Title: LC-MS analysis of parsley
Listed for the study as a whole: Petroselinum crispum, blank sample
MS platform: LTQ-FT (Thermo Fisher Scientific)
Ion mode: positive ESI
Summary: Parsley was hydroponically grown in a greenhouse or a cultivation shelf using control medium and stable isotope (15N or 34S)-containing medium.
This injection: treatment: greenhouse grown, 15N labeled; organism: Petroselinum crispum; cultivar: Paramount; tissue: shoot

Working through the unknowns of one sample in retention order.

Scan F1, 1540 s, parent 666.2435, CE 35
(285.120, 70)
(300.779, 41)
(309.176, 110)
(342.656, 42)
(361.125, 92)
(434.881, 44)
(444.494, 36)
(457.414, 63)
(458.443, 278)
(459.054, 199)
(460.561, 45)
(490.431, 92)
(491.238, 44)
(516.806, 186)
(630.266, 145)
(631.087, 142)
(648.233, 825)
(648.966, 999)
Precursor loses H2O to 648.233, HCl to 630.266.

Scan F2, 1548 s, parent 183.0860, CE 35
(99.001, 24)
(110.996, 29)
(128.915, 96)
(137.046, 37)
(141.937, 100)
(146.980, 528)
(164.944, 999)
Tentative composition C6H15O6+. Much of the strong signal is not assigned to this ion.

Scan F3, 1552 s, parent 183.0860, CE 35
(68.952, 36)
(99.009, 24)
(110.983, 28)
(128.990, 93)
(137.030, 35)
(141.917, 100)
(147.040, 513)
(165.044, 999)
Tentative composition C6H15O6+. This scan alone may not settle the call. Much of the strong signal is not assigned to this ion.

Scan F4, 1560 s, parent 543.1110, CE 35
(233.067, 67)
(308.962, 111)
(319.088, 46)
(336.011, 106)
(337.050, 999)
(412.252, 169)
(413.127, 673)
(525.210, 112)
Candidate ion formulas, none certain: C22H27N2O10S2+ (76% of fragment height).

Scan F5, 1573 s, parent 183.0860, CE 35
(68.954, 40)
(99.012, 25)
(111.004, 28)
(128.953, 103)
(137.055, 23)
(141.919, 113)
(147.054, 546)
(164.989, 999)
Tentative composition C6H15O6+. Much of the strong signal is not assigned to this ion.

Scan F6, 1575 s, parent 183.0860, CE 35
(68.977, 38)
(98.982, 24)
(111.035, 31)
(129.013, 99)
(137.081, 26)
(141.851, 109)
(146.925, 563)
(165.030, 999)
Tentative composition C6H15O6+. Much of the strong signal is not assigned to this ion. The spectrum may be mixed.

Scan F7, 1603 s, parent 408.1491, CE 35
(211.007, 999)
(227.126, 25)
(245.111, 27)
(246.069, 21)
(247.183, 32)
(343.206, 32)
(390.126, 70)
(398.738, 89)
Unknown.

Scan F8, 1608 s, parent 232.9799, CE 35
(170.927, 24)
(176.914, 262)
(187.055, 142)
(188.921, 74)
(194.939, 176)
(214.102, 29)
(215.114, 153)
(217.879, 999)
Reads as inorganic or metal-containing ion. This scan alone may not settle the call. Estimated probability 0.78.

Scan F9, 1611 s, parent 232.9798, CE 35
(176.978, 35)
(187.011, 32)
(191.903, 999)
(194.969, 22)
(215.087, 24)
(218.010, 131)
Reads as inorganic or metal-containing ion. This scan alone may not settle the call. Estimated probability 0.78.

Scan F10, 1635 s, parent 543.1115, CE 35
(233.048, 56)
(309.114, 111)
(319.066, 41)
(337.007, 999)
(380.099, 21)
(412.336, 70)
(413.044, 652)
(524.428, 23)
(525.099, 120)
Candidate ion formulas, none certain: C21H23N2O15+ (85% of fragment height).

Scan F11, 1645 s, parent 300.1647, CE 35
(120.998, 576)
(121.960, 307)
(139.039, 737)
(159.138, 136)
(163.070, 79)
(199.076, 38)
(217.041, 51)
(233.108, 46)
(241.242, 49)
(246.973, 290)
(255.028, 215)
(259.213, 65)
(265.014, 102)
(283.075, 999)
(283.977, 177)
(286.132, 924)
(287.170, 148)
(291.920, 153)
Unknown.

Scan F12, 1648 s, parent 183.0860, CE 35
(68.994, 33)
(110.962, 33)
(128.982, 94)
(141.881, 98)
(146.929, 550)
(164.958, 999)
Tentative composition C6H15O6+. This scan alone may not settle the call. Much of the strong signal is not assigned to this ion.

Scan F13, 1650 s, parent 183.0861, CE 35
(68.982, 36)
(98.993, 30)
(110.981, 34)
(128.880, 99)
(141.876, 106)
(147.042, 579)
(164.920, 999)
Tentative composition C6H15O6+. This scan alone may not settle the call. Much of the strong signal is not assigned to this ion.

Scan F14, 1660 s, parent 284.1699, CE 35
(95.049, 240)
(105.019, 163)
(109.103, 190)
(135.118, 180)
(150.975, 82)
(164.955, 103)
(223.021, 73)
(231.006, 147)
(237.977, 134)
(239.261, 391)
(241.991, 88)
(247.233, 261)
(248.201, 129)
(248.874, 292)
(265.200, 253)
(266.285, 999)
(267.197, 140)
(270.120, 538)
Not annotated.

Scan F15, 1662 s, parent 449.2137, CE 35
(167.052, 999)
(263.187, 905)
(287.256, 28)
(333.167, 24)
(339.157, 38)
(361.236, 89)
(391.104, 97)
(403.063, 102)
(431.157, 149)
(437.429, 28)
Not annotated.
